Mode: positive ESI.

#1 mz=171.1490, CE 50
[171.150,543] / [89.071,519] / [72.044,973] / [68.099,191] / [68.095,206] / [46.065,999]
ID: C9H19N2O+; most likely C9H18N2O as [M+H]+. No structure assigned. Likely class: Organic carbonic acids and derivatives. (p = 0.83). tR 1174 s.
Annotated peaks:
  46.065 C2H8N+
  72.044 C3H6NO+
  89.071 C3H9N2O+
  171.150 precursor
Chance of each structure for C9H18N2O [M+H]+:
  15% 3-Cyclohexyl-1,1-dimethylurea, CN(C)C(=O)NC1CCCCC1
  85% other

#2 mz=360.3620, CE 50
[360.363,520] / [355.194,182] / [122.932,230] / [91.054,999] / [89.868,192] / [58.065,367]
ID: [M]+ of C25H46N; a weak lead is Cetalkonium, CCCCCCCCCCCCCCCC[N+](C)(C)Cc1ccccc1 or something close to it. Likely class: Benzene and substituted derivatives. (p = 0.60). tR 1176 s.
Annotated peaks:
  58.065 C3H8N+
  91.054 C7H7+
  360.363 precursor
Chance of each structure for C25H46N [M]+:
  60% Cetalkonium, CCCCCCCCCCCCCCCC[N+](C)(C)Cc1ccccc1
  40% other

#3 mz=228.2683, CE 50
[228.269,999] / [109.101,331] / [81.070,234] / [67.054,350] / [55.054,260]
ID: Ion formula probably C15H34N+. The spectrum may be mixed. tR 1176 s.

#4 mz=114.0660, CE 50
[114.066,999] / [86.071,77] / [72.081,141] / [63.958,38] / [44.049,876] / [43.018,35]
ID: Likely Creatinine, CN1CC(=O)NC1=N (C4H7N3O, [M+H]+). Likely class: Carboxylic acids and derivatives. (p = 0.87). tR 1177 s.
Annotated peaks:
  44.049 C2H6N+
  86.071 C3H8N3+
  114.066 precursor
Chance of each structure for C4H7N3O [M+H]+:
  87% Creatinine, CN1CC(=O)NC1=N
  13% other

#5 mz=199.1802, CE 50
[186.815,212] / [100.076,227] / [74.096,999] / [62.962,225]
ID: C11H23N2O+; most likely C11H22N2O as [M+H]+. No structure assigned. Likely class: Organic carbonic acids and derivatives. (p = 0.72). tR 1177 s.
Annotated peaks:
  74.096 C4H12N+
  100.076 C5H10NO+
Chance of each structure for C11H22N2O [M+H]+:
  37% 3-cyclohexyl-1,1-diethylurea, CCN(CC)C(=O)NC1CCCCC1
  63% other

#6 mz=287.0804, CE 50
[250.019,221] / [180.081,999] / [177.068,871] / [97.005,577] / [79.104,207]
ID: Ion formula probably C9H21O6P2+. This scan alone may not settle the call. (p = 0.81). tR 1177 s.
Annotated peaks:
  97.005 CH6O3P+
  177.068 C7H14O3P+

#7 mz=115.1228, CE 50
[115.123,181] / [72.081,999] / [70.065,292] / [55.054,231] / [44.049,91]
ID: C6H15N2+; most likely C6H14N2 as [M+H]+. No structure assigned. (p = 0.74). tR 1177 s.
Annotated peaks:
  44.049 C2H6N+
  55.054 C4H7+
  70.065 C4H8N+
  72.081 C4H10N+
  115.123 precursor
Chance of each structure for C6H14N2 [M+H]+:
  5% 2,4,5-trimethylimidazolidine, CC1NC(C)C(C)N1
  4% 2-methyl-1,3-diazepane, CC1NCCCCN1
  4% N'-ethenylbutane-1,4-diamine, C=CNCCCCN
  3% 2-(aziridin-1-yl)-2-methylpropan-1-amine, CC(C)(CN)N1CC1
  84% other

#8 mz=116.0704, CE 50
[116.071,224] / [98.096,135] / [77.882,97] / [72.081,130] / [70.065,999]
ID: C5H10NO2+; most likely C5H9NO2 as [M+H]+. No structure assigned. Likely class: Carboxylic acids and derivatives. (p = 0.83). tR 1178 s.
Annotated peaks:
  70.065 C4H8N+
  72.081 C4H10N+
  116.071 precursor
Chance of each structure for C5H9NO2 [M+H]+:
  37% Proline, O=C(O)C1CCCN1
  3% Allylglycine, C=CCC(N)C(=O)O
  60% other

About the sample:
Organism or sample type: Homo sapiens (uninfected)
MS platform: Thermo Orbitrap Exploris 240
Sample: health: uninfected; material: red blood cells; dose: 41 µM; time: 12 h; chromatography: HILIC; Atlantis Premier BEH Z-HILIC (100 x 2.1mm, 1.7um)
Study: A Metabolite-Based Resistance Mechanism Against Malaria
